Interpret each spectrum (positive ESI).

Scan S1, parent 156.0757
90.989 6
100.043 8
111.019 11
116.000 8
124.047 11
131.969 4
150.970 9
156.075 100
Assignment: Best ion formula, uncertain: C6H10N3O2+. A better scan would help confirm this. It comes off at 0.7 min.

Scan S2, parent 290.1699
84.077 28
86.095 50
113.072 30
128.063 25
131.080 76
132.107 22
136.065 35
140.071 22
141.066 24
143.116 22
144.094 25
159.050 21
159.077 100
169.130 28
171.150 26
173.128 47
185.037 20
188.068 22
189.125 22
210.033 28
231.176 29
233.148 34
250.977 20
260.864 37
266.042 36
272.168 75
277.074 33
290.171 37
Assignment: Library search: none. No formula scored well. Low-mass fragments fit 131.080 C5H11N2O2+, 86.095 C5H12N+. Often a marker: 86.095 (leucine or isoleucine immonium); isomers are possible. It comes off at 0.8 min.

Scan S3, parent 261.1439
84.045 24
84.081 7
86.095 29 C5H12N+ loss of C6H9NO5
97.068 6
130.048 7
132.101 80 C6H14NO2+ loss of C5H7NO3
136.073 13
169.057 8
169.084 8
172.022 7
173.053 6
188.071 22
197.063 6
197.130 6
198.112 57 C10H16NO3+ loss of CH5NO2
216.067 11
229.092 6
239.136 6
242.147 17
244.115 27 C11H18NO5+ loss of NH3
244.163 6
245.122 8
245.225 7
246.128 6
252.127 6
258.137 7
259.198 6
261.142 100 C11H21N2O5+ precursor
Assignment: Tentatively gamma-Glutamylleucine, CC(C)CC(NC(=O)CCC(N)C(=O)O)C(=O)O or a related isomer (C11H20N2O5, [M+H]+). Likely class: Carboxylic acids and derivatives. It comes off at 0.9 min.
Structure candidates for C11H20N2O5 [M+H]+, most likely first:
gamma-Glu-Ile, CCC(C)C(NC(=O)CCC(N)C(=O)O)C(=O)O 30%
gamma-Glutamylleucine, CC(C)CC(NC(=O)CCC(N)C(=O)O)C(=O)O 28%
2-[[(4S)-4-amino-4-carboxybutanoyl]amino]hexanoic acid, CCCCC(NC(=O)CCC(N)C(=O)O)C(=O)O 9%
not listed 33%

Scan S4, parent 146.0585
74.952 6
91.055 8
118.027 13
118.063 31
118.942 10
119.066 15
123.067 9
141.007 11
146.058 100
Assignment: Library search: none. No formula scored well. Mass differences fit CO to 118.063, C2H4 to 118.027. It comes off at 0.9 min.

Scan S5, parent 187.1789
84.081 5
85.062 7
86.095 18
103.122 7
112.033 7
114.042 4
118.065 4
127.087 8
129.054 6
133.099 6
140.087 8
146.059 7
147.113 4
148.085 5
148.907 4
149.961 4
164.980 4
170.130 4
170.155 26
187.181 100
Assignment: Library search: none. No formula scored well. Low-mass fragments fit 103.122 C5H15N2+, 86.095 C5H12N+, 84.081 C5H10N+. Often a marker: 86.095 (leucine or isoleucine immonium), 84.081 (lysine or pipecolate immonium); isomers are possible. It comes off at 1.0 min.

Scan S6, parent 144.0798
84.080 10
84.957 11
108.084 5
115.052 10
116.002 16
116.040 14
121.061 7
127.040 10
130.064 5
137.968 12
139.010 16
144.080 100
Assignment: Best ion formula, uncertain: C10H10N+. A better scan would help confirm this. It comes off at 1.2 min.

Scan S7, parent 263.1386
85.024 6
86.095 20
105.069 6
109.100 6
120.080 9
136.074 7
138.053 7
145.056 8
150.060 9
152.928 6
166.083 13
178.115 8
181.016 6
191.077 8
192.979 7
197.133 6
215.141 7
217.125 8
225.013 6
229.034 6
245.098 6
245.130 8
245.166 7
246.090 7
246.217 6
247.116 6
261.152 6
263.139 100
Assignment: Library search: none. No formula scored well. Low-mass fragments fit 120.080 C8H10N+, 109.100 C8H13+, 105.069 C8H9+, 86.095 C5H12N+. Often a marker: 120.080 (phenylalanine immonium), 86.095 (leucine or isoleucine immonium); isomers are possible. It comes off at 1.3 min.

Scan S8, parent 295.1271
82.061 5
91.053 7 C7H7+
102.058 10
119.060 7 C7H7N2+ loss of C7H12O5
120.078 61
121.079 5
125.109 5
131.046 5
132.090 5
132.102 5
136.076 71
149.061 9
166.086 100 C9H12NO2+ loss of C5H7NO3
167.093 11 C9H13NO2+•
200.012 7
205.128 5
206.090 7
217.099 5
233.037 5
233.097 9
248.019 5
249.161 9
275.150 9
277.126 5
278.104 12
285.131 5
290.188 8
295.128 25 C14H19N2O5+ precursor
Assignment: [M+H]+ of C14H18N2O5; best candidate, uncertain: Glutamylphenylalanine, NC(CCC(=O)NC(Cc1ccccc1)C(=O)O)C(=O)O. It comes off at 1.4 min.
Structure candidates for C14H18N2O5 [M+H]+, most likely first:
Glutamylphenylalanine, NC(CCC(=O)NC(Cc1ccccc1)C(=O)O)C(=O)O 56%
4-amino-4-[(1-carboxy-2-phenylethyl)carbamoyl]butanoic acid, NC(CCC(=O)O)C(=O)NC(Cc1ccccc1)C(=O)O 6%
not listed 38%

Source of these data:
Source: Homo sapiens
Mass spectrometer: maXis
Study design: Fecal samples from a twin cohort were analysed by untargeted LC-MS to find non-invasive biomarkers of disease severity in non-alcoholic fatty liver disease. Healthy participants are compared with people with liver cirrhosis.
Clinical group: liver cirrhosis
Material: feces
Extract: methanol-water (1:1)
Method: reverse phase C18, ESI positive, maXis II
Title: twin study
